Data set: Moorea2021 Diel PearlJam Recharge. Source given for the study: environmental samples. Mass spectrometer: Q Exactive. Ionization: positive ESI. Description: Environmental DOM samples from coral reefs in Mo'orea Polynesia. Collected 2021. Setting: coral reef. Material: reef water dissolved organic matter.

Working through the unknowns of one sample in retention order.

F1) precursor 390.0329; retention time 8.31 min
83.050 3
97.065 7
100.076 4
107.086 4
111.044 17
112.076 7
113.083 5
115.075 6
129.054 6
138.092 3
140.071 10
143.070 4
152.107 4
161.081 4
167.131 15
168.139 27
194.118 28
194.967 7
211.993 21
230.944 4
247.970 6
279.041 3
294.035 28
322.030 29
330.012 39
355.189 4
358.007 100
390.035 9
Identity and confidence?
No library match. Candidate ion formulas, none certain: C16H18Cl2NO4S+ 0.26. Precursor loses CH4O to 358.007, C2H4O2 to 330.012. By mass alone: 168.139 C10H18NO+, 140.071 C7H10NO2+, 129.054 C6H9O3+, 115.075 C6H11O2+, 112.076 C6H10NO+, 111.044 C6H7O2+, 97.065 C6H9O+.

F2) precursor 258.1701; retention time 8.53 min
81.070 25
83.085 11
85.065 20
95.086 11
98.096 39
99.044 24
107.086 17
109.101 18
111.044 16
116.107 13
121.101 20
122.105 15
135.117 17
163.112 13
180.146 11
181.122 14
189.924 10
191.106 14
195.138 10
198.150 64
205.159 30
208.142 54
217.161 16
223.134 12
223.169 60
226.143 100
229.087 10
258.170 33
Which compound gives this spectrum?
Likely formula C13H23NO4 ([M+H]+, ion C13H24NO4+).
Annotated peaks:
- 81.070 = C6H9+ (C7H15NO4 lost)
- 83.085 = C6H11+ (C7H13NO4 lost)
- 85.065 = C5H9O+ (C8H15NO3 lost)
- 95.086 = C7H11+ (C6H13NO4 lost)
- 98.096 = C6H12N+ (C7H12O4 lost)
- 99.044 = C5H7O2+ (C8H17NO2 lost)
- 107.086 = C8H11+ (C5H13NO4 lost)
- 109.101 = C8H13+ (C5H11NO4 lost)
- 111.044 = C6H7O2+ (C7H17NO2 lost)
- 116.107 = C6H14NO+ (C7H10O3 lost)
- 121.101 = C9H13+ (C4H11NO4 lost)
- 135.117 = C10H15+ (C3H9NO4 lost)
- 163.112 = C11H15O+ (C2H9NO3 lost)
- 181.122 = C11H17O2+ (C2H7NO2 lost)
- 191.106 = C12H15O2+ (CH9NO2 lost)
- 195.138 = C12H19O2+ (CH5NO2 lost)
- 198.150 = C11H20NO2+ (C2H4O2 lost)
- 226.143 = C12H20NO3+ (CH4O lost)
- 258.170 = C13H24NO4+ precursor

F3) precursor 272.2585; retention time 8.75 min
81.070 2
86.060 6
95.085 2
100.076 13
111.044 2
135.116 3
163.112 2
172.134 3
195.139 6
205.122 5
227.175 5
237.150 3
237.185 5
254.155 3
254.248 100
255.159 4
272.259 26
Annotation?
Likely formula C16H33NO2 ([M+H]+, ion C16H34NO2+).
Annotated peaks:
- 86.060 = C4H8NO+ (C12H26O lost)
- 100.076 = C5H10NO+ (C11H24O lost)
- 254.248 = C16H32NO+ (H2O lost)
- 272.259 = C16H34NO2+ precursor

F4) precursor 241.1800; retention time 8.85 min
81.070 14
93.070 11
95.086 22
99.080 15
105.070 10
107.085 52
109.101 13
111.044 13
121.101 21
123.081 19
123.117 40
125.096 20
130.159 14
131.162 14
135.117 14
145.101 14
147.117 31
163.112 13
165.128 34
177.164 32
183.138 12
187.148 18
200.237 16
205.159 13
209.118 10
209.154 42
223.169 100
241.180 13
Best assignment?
Likely formula C14H24O3 ([M+H]+, ion C14H25O3+).
Annotated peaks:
- 81.070 = C6H9+ (C8H16O3 lost)
- 93.070 = C7H9+ (C7H16O3 lost)
- 95.086 = C7H11+ (C7H14O3 lost)
- 99.080 = C6H11O+ (C8H14O2 lost)
- 105.070 = C8H9+ (C6H16O3 lost)
- 107.085 = C8H11+ (C6H14O3 lost)
- 109.101 = C8H13+ (C6H12O3 lost)
- 111.044 = C6H7O2+ (C8H18O lost)
- 121.101 = C9H13+ (C5H12O3 lost)
- 123.081 = C8H11O+ (C6H14O2 lost)
- 123.117 = C9H15+ (C5H10O3 lost)
- 125.096 = C8H13O+ (C6H12O2 lost)
- 135.117 = C10H15+ (C4H10O3 lost)
- 145.101 = C11H13+ (C3H12O3 lost)
- 147.117 = C11H15+ (C3H10O3 lost)
- 163.112 = C11H15O+ (C3H10O2 lost)
- 165.128 = C11H17O+ (C3H8O2 lost)
- 177.164 = C13H21+ (CH2O2 + H2O lost)
- 183.138 = C11H19O2+ (C3H6O lost)
- 187.148 = C14H19+ (3 H2O lost)
- 205.159 = C14H21O+ (2 H2O lost)
- 209.154 = C13H21O2+ (CH4O lost)
- 223.169 = C14H23O2+ (H2O lost)
- 241.180 = C14H25O3+ precursor

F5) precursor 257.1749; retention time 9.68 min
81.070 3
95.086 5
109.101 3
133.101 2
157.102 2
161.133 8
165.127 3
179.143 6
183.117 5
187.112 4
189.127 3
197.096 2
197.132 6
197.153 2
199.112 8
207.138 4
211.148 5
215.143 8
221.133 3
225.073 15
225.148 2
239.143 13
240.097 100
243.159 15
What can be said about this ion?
Tentative composition C14H25O4+.

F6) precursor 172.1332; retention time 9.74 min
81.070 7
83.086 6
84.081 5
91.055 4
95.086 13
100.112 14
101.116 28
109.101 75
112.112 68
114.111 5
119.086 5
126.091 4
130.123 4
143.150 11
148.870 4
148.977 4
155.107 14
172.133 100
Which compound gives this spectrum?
Likely formula C9H17NO2 ([M+H]+, ion C9H18NO2+).
Annotated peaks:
- 81.070 = C6H9+ (C3H9NO2 lost)
- 83.086 = C6H11+ (C3H7NO2 lost)
- 84.081 = C5H10N+ (C4H8O2 lost)
- 91.055 = C7H7+ (C2H11NO2 lost)
- 95.086 = C7H11+ (C2H7NO2 lost)
- 100.112 = C6H14N+ (C3H4O2 lost)
- 109.101 = C8H13+ (CH5NO2 lost)
- 112.112 = C7H14N+ (C2H4O2 lost)
- 119.086 = C9H11+ (2 H2O + NH3 lost)
- 126.091 = C7H12NO+ (C2H6O lost)
- 130.123 = C7H16NO+ (C2H2O lost)
- 155.107 = C9H15O2+ (NH3 lost)
- 172.133 = C9H18NO2+ precursor

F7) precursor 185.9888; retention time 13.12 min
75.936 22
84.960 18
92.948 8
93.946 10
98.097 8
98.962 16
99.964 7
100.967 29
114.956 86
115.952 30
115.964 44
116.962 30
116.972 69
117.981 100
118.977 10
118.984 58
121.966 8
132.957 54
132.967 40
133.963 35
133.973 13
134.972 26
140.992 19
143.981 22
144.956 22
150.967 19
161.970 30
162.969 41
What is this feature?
Likely inorganic or metal-containing ion.
